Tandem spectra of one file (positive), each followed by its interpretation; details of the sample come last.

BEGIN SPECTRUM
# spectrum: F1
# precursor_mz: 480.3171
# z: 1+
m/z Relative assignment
439.2315 0.302
334.2532 0.178
318.0681 0.679
317.0655 0.219
237.1851 0.257 C15H25O2+
219.1743 0.210 C15H23O+
201.1641 0.189 C15H21+
169.1220 1.000 C10H17O2+
133.1012 0.194 C10H13+
115.0391 0.198 C5H7O3+
END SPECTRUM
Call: Likely formula C23H42O9 ([M+NH4]+, ion C23H46NO9+). This scan alone may not settle the call. Retention time: 4.5 min.

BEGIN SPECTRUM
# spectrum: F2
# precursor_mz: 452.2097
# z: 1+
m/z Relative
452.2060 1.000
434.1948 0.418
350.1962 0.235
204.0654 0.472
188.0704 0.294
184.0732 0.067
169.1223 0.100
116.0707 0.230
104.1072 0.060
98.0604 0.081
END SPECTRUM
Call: Low-mass fragments fit 116.0707 C5H10NO2+, 104.1072 C5H14NO+, 98.0604 C5H8NO+. Retention time: 5.3 min.

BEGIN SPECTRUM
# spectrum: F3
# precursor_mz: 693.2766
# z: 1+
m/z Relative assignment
337.1395 0.181 C16H21N2O6+
334.2614 0.048
334.2243 0.053
325.1180 0.044 C18H17N2O4+
319.1286 1.000 C16H19N2O5+
301.1181 0.465 C16H17N2O4+
204.0657 0.120 C11H10NO3+
END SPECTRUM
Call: Best ion formula, uncertain: C35H41N4O11+. Retention time: 4.8 min.

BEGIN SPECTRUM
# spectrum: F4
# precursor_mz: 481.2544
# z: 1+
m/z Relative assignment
437.2144 0.326
379.1862 0.407 C19H27N2O6+
320.1488 0.285 C17H22NO5+
316.1545 0.162 C18H22NO4+
217.1221 0.070 C14H17O2+
145.0607 1.000 C5H9N2O3+
128.0346 0.094 C5H6NO3+
117.0656 0.099 C4H9N2O2+
99.0558 0.068 C4H7N2O+
84.0449 0.091 C4H6NO+
END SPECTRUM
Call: Likely formula C24H36N2O8 ([M+H]+, ion C24H37N2O8+). Retention time: 5.2 min.

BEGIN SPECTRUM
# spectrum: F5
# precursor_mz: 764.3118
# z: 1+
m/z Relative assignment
387.1438 0.527 C21H23O7+
369.1324 0.079 C21H21O6+
355.1173 0.169 C20H19O6+
263.0913 0.225 C14H15O5+
191.0702 1.000 C11H11O3+
181.0490 0.104 C9H9O4+
179.0701 0.079 C10H11O3+
167.0699 0.091 C9H11O3+
151.0390 0.495 C8H7O3+
137.0597 0.169 C8H9O2+
END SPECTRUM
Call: Tentatively COc1cc(C2OC(c3cc(OC)c(OC(CO)C(O)c4ccc(OC5OC(CO)C(O)C(O)C5O)c(OC)c4)c(OC)c3)C3COCC23)ccc1O or a related isomer (C37H46O16, [M+NH4]+). Likely class: Lignan glycosides. Retention time: 5.0 min.

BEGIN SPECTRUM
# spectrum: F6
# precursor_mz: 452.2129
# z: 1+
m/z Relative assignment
204.1017 0.697 C12H14NO2+
161.0595 0.306 C10H9O2+
145.0495 0.444 C6H9O4+
127.0390 0.660 C6H7O3+
107.0859 0.302 C8H11+
105.0186 0.544 C3H5O4+
97.0288 0.295 C5H5O2+
93.0703 1.000 C7H9+
85.0289 0.384 C4H5O2+
81.0704 0.424 C6H9+
END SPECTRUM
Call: Best ion formula, uncertain: C19H34NO11+. Retention time: 4.9 min.

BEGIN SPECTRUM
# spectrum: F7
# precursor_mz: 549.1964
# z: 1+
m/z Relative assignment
387.1435 0.353 C21H23O7+
369.1334 1.000 C21H21O6+
357.1331 0.686 C20H21O6+
351.1226 0.845 C21H19O5+
339.1220 0.627 C20H19O5+
337.1068 0.974 C20H17O5+
319.0969 0.577
217.0859 0.416 C13H13O3+
191.0703 0.490 C11H11O3+
167.0701 0.873 C9H11O3+
END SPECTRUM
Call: Tentatively COc1cc(C2Oc3c(OC)cc(C=CC=O)cc3C2COC2OC(CO)C(O)C(O)C2O)cc(OC)c1O or a related isomer (C27H32O12, [M+H]+). Retention time: 5.0 min.
Possible structures for C27H32O12 [M+H]+ (probability): COc1cc(C2Oc3c(OC)cc(C=CC=O)cc3C2COC2OC(CO)C(O)C(O)C2O)cc(OC)c1O: 27% | other: 73%

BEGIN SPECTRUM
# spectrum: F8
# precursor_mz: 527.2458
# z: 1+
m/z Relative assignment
527.2454 1.000 precursor
509.2337 0.046 C24H38NaO10+
483.2563 0.181 C23H40NaO9+
289.0528 0.608 C9H14NaO9+
287.0369 0.362 C9H12NaO9+
279.1924 0.118 C15H28NaO3+
263.1978 0.042 C15H28NaO2+
261.1823 0.040 C15H26NaO2+
245.0629 0.053 C8H14NaO7+
243.0473 0.045 C8H12NaO7+
END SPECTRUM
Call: Likely formula C24H40O11 ([M+Na]+, ion C24H40NaO11+). Retention time: 5.1 min.

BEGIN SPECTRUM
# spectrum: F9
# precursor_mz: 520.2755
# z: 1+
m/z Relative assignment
476.1603 0.888
219.1742 1.000 C15H23O+
201.1637 0.653 C15H21+
145.1013 0.385 C11H13+
145.0495 0.235 C6H9O4+
143.1065 0.222 C8H15O2+
137.0963 0.378 C9H13O+
127.0391 0.419 C6H7O3+
105.0189 0.308 C3H5O4+
93.0701 0.228 C7H9+
END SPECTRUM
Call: Likely formula C24H38O11 ([M+NH4]+, ion C24H42NO11+). Retention time: 4.9 min.

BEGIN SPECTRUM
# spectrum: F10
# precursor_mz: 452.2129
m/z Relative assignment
306.2173 0.422
204.1017 1.000 C12H14NO2+
161.0591 0.363 C10H9O2+
137.1326 0.375 C10H17+
135.1167 0.624 C10H15+
127.0389 0.404 C6H7O3+
105.0185 0.544 C3H5O4+
95.0859 0.374 C7H11+
93.0704 0.780 C7H9+
81.0704 0.519 C6H9+
END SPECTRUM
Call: Best ion formula, uncertain: C19H34NO11+. Retention time: 4.8 min.

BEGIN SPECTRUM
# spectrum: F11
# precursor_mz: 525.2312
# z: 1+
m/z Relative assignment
525.2308 1.000 precursor
507.2199 0.158 C24H36NaO10+
489.2092 0.046
481.2419 0.347 C23H38NaO9+
463.2316 0.051 C23H36NaO8+
439.2008 0.063
289.0526 0.216 C9H14NaO9+
287.0371 0.143 C9H12NaO9+
277.1770 0.057 C15H26NaO3+
259.1668 0.048 C15H24NaO2+
END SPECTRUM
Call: Likely formula C24H38O11 ([M+Na]+, ion C24H38NaO11+). Retention time: 5.4 min.

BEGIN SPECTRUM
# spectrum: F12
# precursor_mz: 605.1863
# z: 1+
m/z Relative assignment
357.1330 0.368 C20H21O6+
339.1226 0.726 C20H19O5+
327.1231 0.550 C19H19O5+
323.1287 0.444 C20H19O4+
321.1121 0.920 C20H17O4+
307.0963 0.544 C19H15O4+
217.0861 0.463 C13H13O3+
191.0696 0.483 C11H11O3+
163.0752 0.364 C10H11O2+
137.0597 1.000 C8H9O2+
END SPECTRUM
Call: Likely formula C29H32O14 ([M+H]+, ion C29H33O14+). Retention time: 5.3 min.

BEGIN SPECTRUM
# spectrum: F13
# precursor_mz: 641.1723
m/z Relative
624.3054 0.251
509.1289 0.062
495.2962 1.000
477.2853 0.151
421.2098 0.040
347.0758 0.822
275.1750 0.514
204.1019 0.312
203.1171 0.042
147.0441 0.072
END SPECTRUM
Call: Best ion formula, uncertain: C28H33O17+. This scan alone may not settle the call. Retention time: 4.6 min.

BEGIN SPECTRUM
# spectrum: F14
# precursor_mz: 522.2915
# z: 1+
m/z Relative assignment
239.2003 0.605 C15H27O2+
221.1899 1.000 C15H25O+
203.1795 0.766 C15H23+
177.1637 0.228 C13H21+
163.1476 0.132 C12H19+
145.0493 0.200 C6H9O4+
135.1167 0.149 C10H15+
127.0393 0.223 C6H7O3+
105.0185 0.206 C3H5O4+
85.0288 0.168 C4H5O2+
END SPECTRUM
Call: Likely formula C24H40O11 ([M+NH4]+, ion C24H44NO11+). Retention time: 5.4 min.

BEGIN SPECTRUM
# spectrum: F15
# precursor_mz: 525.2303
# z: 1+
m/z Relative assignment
525.2324 1.000 precursor
507.2203 0.284 C24H36NaO10+
489.2097 0.047
481.2508 0.151
463.2293 0.064 C23H36NaO8+
289.0526 0.551 C9H14NaO9+
287.0364 0.189 C9H12NaO9+
277.1779 0.043 C15H26NaO3+
259.1670 0.175 C15H24NaO2+
245.0638 0.059 C8H14NaO7+
END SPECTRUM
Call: Likely formula C24H38O11 ([M+Na]+, ion C24H38NaO11+). Retention time: 5.0 min.

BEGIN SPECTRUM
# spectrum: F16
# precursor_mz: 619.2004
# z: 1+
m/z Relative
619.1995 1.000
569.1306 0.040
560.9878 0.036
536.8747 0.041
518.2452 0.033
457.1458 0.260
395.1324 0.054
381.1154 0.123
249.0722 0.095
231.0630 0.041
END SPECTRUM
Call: The ion is C30H35O14+. This scan alone may not settle the call. Retention time: 4.7 min.

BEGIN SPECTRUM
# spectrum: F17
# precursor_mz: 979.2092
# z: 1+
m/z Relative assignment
501.0999 0.823
325.0678 1.000 C16H14NaO6+
199.0210 0.232 C6H8NaO6+
END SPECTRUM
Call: Best ion formula, uncertain: C44H44NaO24+. Retention time: 5.1 min.

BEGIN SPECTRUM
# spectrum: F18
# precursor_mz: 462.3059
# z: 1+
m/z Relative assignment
462.3069 0.123 precursor
237.1847 1.000 C15H25O2+
219.1744 0.607 C15H23O+
201.1640 0.237 C15H21+
179.1433 0.142 C12H19O+
149.1324 0.120 C11H17+
145.1013 0.174 C11H13+
143.1065 0.981 C8H15O2+
127.1117 0.300 C8H15O+
125.0962 0.235 C8H13O+
END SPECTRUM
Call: Likely formula C23H40O8 ([M+NH4]+, ion C23H44NO8+). This scan alone may not settle the call. Retention time: 5.2 min.

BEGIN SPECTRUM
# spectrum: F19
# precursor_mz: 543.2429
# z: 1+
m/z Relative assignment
543.2426 1.000 precursor
525.2292 0.050 C24H38NaO11+
499.2509 0.592 C23H40NaO10+
493.1794 0.050
481.2433 0.048 C23H38NaO9+
465.1866 0.037
457.2401 0.137 C21H38NaO9+
295.1891 0.066 C15H28NaO4+
167.0898 0.039
166.0859 0.077
END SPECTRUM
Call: Likely formula C24H40O12 ([M+Na]+, ion C24H40NaO12+). Retention time: 4.7 min.

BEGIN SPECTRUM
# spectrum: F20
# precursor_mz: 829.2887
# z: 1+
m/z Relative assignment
829.2862 1.000 precursor
746.2047 0.108 C33H39NaO18+•
667.2353 0.486 C33H40NaO13+
621.2800 0.081
395.1325 0.114
381.1166 0.207
334.2944 0.124
334.2616 0.114
309.1728 0.079
205.0472 0.213 C9H10NaO4+
END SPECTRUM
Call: Best ion formula, uncertain: C39H50NaO18+. This scan alone may not settle the call. Retention time: 5.0 min.
Possible structures for C39H50O18 [M+Na]+ (probability): COc1cc(C2OCC3C(c4cc(OC)c(OC(CO)C(O)c5cc(OC)c(OC6OC(CO)C(O)C(O)C6O)c(OC)c5)c(OC)c4)OCC23)cc(OC)c1O: 6% | COc1cc(C(O)C(COC2OC(CO)C(O)C(O)C2O)Oc2c(OC)cc(C3OCC4C(c5cc(OC)c(O)c(OC)c5)OCC34)cc2OC)cc(OC)c1O (in silico): 3% | COc1ccc(-c2oc3c(CC=C(C)C)c(OC4OC(CO)C(O)C(O)C4O)cc(O)c3c(=O)c2OC2CC(C)C(O)C(O)C2OC2OCC(O)C(O)C2O)cc1: 3% | other: 88%

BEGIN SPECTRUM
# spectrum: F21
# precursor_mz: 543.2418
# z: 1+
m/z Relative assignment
543.2437 1.000 precursor
525.2166 0.038
521.8458 0.033
499.2512 0.453 C23H40NaO10+
457.2425 0.120
444.8244 0.038
397.2500 0.045
295.1885 0.072 C15H28NaO4+
END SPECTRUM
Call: Best ion formula, uncertain: C24H40NaO12+. Retention time: 4.8 min.

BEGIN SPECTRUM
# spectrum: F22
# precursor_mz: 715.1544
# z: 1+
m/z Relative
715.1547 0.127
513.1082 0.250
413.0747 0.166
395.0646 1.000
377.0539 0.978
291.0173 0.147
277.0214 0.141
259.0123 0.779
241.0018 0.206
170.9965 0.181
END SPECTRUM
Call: Ranked ion formulas (unconfirmed): C30H35O18S+ (100% of fragment height). Retention time: 4.9 min.

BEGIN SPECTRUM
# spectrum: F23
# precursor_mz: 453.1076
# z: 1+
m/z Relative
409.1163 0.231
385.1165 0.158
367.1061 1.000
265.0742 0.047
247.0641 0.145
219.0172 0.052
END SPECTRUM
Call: Ranked ion formulas (unconfirmed): C18H21N4O8S+ (93% of fragment height). Precursor loses C3H2O3 to 367.1061. Retention time: 4.7 min.

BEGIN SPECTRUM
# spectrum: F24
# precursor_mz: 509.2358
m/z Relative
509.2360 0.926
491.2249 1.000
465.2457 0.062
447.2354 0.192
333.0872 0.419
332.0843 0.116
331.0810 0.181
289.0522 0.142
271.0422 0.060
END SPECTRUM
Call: Best ion formula, uncertain: C26H37O10+. This scan alone may not settle the call. Retention time: 5.3 min.

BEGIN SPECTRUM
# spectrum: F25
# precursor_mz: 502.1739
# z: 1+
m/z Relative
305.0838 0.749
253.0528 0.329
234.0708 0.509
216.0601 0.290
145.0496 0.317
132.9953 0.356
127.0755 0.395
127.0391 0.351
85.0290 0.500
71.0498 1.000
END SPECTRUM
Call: Ranked ion formulas (unconfirmed): C22H32NO10S+ (100% of fragment height). Under C22H32NO10S+: peaks explained: 305.0838 C16H17O4S+, 253.0528 C12H13O4S+, 145.0496 C6H9O4+, 132.9953 C4H5O3S+, 127.0755 C7H11O2+, 127.0391 C6H7O3+, 85.0290 C4H5O2+, 71.0498 C4H7O+. Retention time: 5.2 min.

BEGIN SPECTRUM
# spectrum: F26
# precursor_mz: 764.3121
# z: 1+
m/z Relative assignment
387.1433 0.796 C21H23O7+
369.1321 0.270 C21H21O6+
357.1321 0.130 C20H21O6+
355.1170 0.112 C20H19O6+
263.0912 0.273 C14H15O5+
235.0971 0.103 C13H15O4+
191.0702 1.000 C11H11O3+
167.0701 0.164 C9H11O3+
151.0390 0.491 C8H7O3+
137.0597 0.176 C8H9O2+
END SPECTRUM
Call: Tentatively COc1cc(C2OC(c3cc(OC)c(OC(CO)C(O)c4ccc(OC5OC(CO)C(O)C(O)C5O)c(OC)c4)c(OC)c3)C3COCC23)ccc1O or a related isomer (C37H46O16, [M+NH4]+). Likely class: Lignan glycosides. Retention time: 5.0 min.

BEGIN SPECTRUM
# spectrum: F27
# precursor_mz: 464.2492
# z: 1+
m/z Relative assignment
302.0738 0.269
145.0494 0.321 C6H9O4+
135.1168 1.000 C10H15+
133.0495 0.330 C5H9O4+
127.0390 0.252 C6H7O3+
115.0392 0.298 C5H7O3+
97.0287 0.297 C5H5O2+
93.0703 0.341 C7H9+
85.0290 0.520 C4H5O2+
73.0290 0.422 C3H5O2+
END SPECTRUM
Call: Tentatively CC1(C)C2C=C(COC3OC(COC4OCC(O)(CO)C4O)C(O)C(O)C3O)CC1C2 or a related isomer (C21H34O10, [M+NH4]+). Likely class: Prenol lipids. Retention time: 5.1 min.
Possible structures for C21H34O10 [M+NH4]+ (probability): CC1(C)C2CC=C(COC3OC(COC4OCC(O)(CO)C4O)C(O)C(O)C3O)C1C2: 7% | CC1(C)C2CC=C(COC3OC(COC4OC(CO)C(O)C4O)C(O)C(O)C3O)C1C2: 6% | CC1(C)C2C=C(COC3OC(COC4OCC(O)(CO)C4O)C(O)C(O)C3O)CC1C2: 6% | CC1(C)C2CC=C(COC3OC(COC4OCC(O)C(O)C4O)C(O)C(O)C3O)C1C2: 5% | other: 76%

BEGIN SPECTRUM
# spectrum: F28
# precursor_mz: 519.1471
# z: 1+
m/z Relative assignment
519.1472 1.000 precursor
475.1573 0.865 C22H28NaO10+
433.1462 0.205 C20H26NaO9+
302.0738 0.127
301.0703 0.074 C16H13O6+
271.0941 0.094 C14H16NaO4+
255.0986 0.157 C14H16NaO3+
245.0624 0.047 C8H14NaO7+
164.0425 0.057
163.0391 0.115 C9H7O3+
END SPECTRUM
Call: Best ion formula, uncertain: C23H28NaO12+. Retention time: 5.0 min.

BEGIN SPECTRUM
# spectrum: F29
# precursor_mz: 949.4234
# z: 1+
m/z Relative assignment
949.4277 0.085 precursor
803.3878 1.000
785.3718 0.162
747.5063 0.097
641.3324 0.391
623.3212 0.383
477.2849 0.077
275.1750 0.352 C16H23N2O2+
204.1022 0.282 C12H14NO2+
147.0443 0.238 C9H7O2+
END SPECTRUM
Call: Likely formula C52H60N4O13 ([M+H]+, ion C52H61N4O13+). Likely class: Organooxygen compounds. Retention time: 5.4 min.

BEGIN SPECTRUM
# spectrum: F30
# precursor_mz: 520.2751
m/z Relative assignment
340.1256 0.372 C12H22NO10+
328.1255 0.391 C11H22NO10+
322.1154 0.384
308.0996 0.286
303.0854 0.371
219.1742 0.791 C15H23O+
201.1636 0.429 C15H21+
145.1011 0.306 C11H13+
143.1066 1.000 C8H15O2+
127.1118 0.346 C8H15O+
END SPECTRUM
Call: Best ion formula, uncertain: C24H42NO11+. Retention time: 5.1 min.

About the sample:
Source: Tanacetum parthenium
Mass spectrometer: Orbitrap Fusion
Study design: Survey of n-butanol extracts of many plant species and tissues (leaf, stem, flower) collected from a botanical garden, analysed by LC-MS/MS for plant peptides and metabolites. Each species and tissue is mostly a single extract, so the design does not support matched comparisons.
Sample: material: flower; setting: botanical garden, adult live plants
Title: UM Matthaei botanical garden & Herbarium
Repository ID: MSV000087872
